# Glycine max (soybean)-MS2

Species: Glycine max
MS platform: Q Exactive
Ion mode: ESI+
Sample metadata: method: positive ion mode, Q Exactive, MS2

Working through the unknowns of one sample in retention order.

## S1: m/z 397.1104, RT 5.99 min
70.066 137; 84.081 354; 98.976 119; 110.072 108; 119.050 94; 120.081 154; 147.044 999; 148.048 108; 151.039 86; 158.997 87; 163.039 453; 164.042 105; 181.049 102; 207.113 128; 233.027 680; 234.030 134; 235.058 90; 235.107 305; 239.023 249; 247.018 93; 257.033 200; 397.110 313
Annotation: Likely calcium adduct ion: CaC16H25N2O5S+.

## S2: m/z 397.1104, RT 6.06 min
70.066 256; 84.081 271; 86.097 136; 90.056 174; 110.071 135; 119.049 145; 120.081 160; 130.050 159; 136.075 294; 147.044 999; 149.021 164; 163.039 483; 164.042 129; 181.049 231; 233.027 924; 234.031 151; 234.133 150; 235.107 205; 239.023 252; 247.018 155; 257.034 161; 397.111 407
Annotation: Likely calcium adduct ion: CaC16H25N2O5S+.

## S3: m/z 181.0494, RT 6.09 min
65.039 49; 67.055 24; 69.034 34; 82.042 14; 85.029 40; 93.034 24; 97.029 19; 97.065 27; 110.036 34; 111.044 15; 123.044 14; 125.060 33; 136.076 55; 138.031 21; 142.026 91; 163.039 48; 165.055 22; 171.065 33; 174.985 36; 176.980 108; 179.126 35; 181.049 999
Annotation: Composition C9H9O4+; not identified further.
Peaks:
- 65.039: C5H5+ (C4H4O4 lost)
- 67.055: C5H7+ (C4H2O4 lost)
- 69.034: C4H5O+ (C5H4O3 lost)
- 85.029: C4H5O2+ (C5H4O2 lost)
- 93.034: C6H5O+ (C3H4O3 lost)
- 97.029: C5H5O2+ (C4H4O2 lost)
- 97.065: C6H9O+ (C3O3 lost)
- 110.036: C6H6O2+•
- 111.044: C6H7O2+ (C3H2O2 lost)
- 123.044: C7H7O2+ (C2H2O2 lost)
- 125.060: C7H9O2+ (C2O2 lost)
- 138.031: C7H6O3+•
- 142.026: C6H6O4+•
- 163.039: C9H7O3+ (H2O lost)
- 181.049: C9H9O4+ (precursor)

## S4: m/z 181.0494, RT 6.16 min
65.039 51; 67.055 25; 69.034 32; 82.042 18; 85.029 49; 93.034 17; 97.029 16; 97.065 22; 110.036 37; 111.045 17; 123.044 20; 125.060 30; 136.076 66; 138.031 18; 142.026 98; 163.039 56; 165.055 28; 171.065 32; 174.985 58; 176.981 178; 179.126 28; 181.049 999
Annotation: Composition C9H9O4+; not identified further.
Peaks:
- 65.039: C5H5+ (C4H4O4 lost)
- 67.055: C5H7+ (C4H2O4 lost)
- 69.034: C4H5O+ (C5H4O3 lost)
- 85.029: C4H5O2+ (C5H4O2 lost)
- 93.034: C6H5O+ (C3H4O3 lost)
- 97.029: C5H5O2+ (C4H4O2 lost)
- 97.065: C6H9O+ (C3O3 lost)
- 110.036: C6H6O2+•
- 111.045: C6H7O2+ (C3H2O2 lost)
- 123.044: C7H7O2+ (C2H2O2 lost)
- 125.060: C7H9O2+ (C2O2 lost)
- 138.031: C7H6O3+•
- 142.026: C6H6O4+•
- 163.039: C9H7O3+ (H2O lost)
- 181.049: C9H9O4+ (precursor)

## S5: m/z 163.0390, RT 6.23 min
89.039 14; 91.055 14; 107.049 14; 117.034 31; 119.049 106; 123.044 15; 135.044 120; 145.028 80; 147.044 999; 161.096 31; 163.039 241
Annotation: Composition C9H7O3+; not identified further.

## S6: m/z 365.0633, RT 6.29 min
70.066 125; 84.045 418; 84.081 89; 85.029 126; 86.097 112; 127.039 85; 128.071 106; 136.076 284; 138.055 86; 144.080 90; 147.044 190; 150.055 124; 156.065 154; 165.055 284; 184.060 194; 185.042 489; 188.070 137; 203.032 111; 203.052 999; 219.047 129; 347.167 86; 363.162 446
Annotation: Likely calcium adduct ion: CaC15H19NO5S+.

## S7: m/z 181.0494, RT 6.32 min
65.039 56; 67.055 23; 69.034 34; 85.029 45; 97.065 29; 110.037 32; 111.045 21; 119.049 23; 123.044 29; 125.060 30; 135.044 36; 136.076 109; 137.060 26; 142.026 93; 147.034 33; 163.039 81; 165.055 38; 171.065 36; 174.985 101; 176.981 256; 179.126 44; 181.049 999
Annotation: Composition C9H9O4+; not identified further.

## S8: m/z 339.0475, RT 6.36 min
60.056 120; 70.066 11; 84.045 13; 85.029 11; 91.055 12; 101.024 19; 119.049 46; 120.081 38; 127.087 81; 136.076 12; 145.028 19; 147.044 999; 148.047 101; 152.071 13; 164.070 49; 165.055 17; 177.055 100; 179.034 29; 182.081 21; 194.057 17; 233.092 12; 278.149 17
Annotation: Likely formula C13H16O8 ([M+K]+, ion C13H16KO8+).
Peaks:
- 119.049: C8H7O+
- 147.044: C9H7O2+ (C4H9KO6 lost)
- 177.055: C10H9O3+ (C3H7KO5 lost)

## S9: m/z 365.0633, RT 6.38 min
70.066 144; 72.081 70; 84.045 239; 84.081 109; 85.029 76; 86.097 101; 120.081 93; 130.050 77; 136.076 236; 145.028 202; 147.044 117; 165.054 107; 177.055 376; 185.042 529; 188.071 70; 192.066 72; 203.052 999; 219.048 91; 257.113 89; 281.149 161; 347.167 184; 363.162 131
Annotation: Likely calcium adduct ion: CaC15H19NO5S+.

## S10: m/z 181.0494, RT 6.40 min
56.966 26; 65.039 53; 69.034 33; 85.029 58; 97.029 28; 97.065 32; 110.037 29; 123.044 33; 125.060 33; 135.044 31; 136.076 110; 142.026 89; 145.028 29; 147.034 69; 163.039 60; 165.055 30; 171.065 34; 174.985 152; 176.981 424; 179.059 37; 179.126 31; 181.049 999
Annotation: Composition C9H9O4+; not identified further.

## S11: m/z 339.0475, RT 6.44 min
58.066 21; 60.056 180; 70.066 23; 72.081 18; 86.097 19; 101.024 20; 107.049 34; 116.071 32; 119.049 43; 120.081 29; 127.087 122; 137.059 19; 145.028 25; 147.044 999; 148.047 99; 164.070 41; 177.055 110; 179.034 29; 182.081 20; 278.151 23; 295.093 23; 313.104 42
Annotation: Likely formula C13H16O8 ([M+K]+, ion C13H16KO8+).
Peaks:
- 119.049: C8H7O+
- 147.044: C9H7O2+ (C4H9KO6 lost)
- 177.055: C10H9O3+ (C3H7KO5 lost)

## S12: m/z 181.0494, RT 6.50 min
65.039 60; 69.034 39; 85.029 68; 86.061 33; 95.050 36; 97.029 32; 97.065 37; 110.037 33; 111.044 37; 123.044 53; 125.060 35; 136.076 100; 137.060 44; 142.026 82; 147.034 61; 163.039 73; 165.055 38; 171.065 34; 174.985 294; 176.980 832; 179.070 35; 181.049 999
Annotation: Composition C9H9O4+; not identified further. Some main peaks are unassigned, so the spectrum may be mixed.

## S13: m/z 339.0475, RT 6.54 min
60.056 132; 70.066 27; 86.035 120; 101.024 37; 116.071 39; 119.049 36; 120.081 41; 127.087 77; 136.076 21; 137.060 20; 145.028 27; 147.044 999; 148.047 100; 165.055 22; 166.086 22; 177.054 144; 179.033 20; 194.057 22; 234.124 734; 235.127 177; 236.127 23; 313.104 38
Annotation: Likely formula C13H16O8 ([M+K]+, ion C13H16KO8+).
Peaks:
- 147.044: C9H7O2+ (C4H9KO6 lost)
- 177.054: C10H9O3+ (C3H7KO5 lost)

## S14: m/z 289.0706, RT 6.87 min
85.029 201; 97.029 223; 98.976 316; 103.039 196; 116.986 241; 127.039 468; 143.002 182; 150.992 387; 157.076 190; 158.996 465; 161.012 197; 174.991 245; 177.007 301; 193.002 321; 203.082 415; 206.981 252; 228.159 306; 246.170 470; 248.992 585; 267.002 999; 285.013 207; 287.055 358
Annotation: Composition C15H13O6+; not identified further. This scan alone may not settle the call. Some main peaks are unassigned, so the spectrum may be mixed.

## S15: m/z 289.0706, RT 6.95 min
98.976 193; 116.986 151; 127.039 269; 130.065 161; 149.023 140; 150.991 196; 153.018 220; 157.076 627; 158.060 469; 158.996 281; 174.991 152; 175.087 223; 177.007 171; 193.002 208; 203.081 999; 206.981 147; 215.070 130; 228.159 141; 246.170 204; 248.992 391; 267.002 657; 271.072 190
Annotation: Composition C15H13O6+; not identified further. Some main peaks are unassigned, so the spectrum may be mixed.

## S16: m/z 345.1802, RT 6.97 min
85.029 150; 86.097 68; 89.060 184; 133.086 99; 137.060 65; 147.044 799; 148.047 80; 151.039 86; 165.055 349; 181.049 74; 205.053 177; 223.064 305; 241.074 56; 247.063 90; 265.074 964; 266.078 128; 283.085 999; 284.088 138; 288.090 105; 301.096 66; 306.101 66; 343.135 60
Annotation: Best ion formula, uncertain: C19H25N2O4+. Some main peaks are unassigned, so the spectrum may be mixed.

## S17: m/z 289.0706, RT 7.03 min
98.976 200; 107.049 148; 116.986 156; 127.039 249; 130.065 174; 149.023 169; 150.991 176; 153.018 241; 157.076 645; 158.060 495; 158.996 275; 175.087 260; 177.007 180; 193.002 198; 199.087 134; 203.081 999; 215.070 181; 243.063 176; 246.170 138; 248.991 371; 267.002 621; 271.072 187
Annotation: Composition C15H13O6+; not identified further. Some main peaks are unassigned, so the spectrum may be mixed.

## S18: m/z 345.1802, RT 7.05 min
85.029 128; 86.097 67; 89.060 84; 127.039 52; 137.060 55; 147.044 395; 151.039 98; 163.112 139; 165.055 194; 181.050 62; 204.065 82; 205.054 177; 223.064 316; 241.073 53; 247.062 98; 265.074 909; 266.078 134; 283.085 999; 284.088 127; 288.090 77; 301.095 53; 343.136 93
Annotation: Best ion formula, uncertain: C19H25N2O4+. Some main peaks are unassigned, so the spectrum may be mixed.

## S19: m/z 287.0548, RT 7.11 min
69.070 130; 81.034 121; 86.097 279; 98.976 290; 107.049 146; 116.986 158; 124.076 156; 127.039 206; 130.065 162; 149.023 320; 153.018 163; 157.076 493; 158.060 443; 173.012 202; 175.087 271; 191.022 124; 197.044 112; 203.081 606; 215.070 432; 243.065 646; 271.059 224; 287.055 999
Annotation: Likely calcium adduct ion: CaC9H15N2O6+.

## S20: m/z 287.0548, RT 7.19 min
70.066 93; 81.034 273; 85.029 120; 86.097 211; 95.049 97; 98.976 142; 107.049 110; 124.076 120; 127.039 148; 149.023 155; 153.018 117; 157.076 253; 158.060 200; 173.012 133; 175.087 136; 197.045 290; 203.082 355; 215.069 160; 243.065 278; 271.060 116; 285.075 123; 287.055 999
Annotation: Likely calcium adduct ion: CaC9H15N2O6+.

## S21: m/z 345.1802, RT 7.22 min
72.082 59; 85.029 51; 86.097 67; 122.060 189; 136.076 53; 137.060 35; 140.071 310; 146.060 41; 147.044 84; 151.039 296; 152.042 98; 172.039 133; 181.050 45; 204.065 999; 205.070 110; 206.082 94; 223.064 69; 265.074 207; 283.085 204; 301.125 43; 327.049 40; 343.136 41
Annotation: Best ion formula, uncertain: C19H25N2O4+. This spectrum alone may not be enough to confirm it.
Peaks:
- 72.082: C4H10N+
- 85.029: C4H5O2+
- 86.097: C5H12N+
- 122.060: C7H8NO+
- 136.076: C8H10NO+
- 140.071: C7H10NO2+
- 146.060: C9H8NO+ (C10H17NO3 lost)
- 147.044: C9H7O2+ (C10H18N2O2 lost)
- 151.039: C8H7O3+ (C11H18N2O lost)
- 172.039: C10H6NO2+ (C9H19NO2 lost)
- 181.050: C9H9O4+ (C10H16N2 lost)
- 204.065: C11H10NO3+ (C8H15NO lost)
- 206.082: C11H12NO3+ (C8H13NO lost)

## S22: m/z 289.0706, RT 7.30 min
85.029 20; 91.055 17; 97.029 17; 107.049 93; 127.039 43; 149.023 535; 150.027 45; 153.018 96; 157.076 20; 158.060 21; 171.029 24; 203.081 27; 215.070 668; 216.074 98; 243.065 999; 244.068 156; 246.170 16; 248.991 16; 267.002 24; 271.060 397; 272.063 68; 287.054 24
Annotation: Likely Dihydrokaempferol, O=C1c2c(O)cc(O)cc2OC(c2ccc(O)cc2)C1O (C15H12O6, [M+H]+). Class: Flavonoids.
Peaks:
- 107.049: C7H7O+ (C8H6O5 lost)
- 127.039: C6H7O3+ (C9H6O3 lost)
- 149.023: C8H5O3+ (C7H8O3 lost)
- 153.018: C7H5O4+ (C8H8O2 lost)
- 215.070: C13H11O3+ (C2H2O3 lost)
- 243.065: C14H11O4+ (CH2O2 lost)
- 271.060: C15H11O5+ (H2O lost)
Candidates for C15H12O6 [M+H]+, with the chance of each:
- Dihydrokaempferol, O=C1c2c(O)cc(O)cc2OC(c2ccc(O)cc2)C1O 72%
- something else 28%
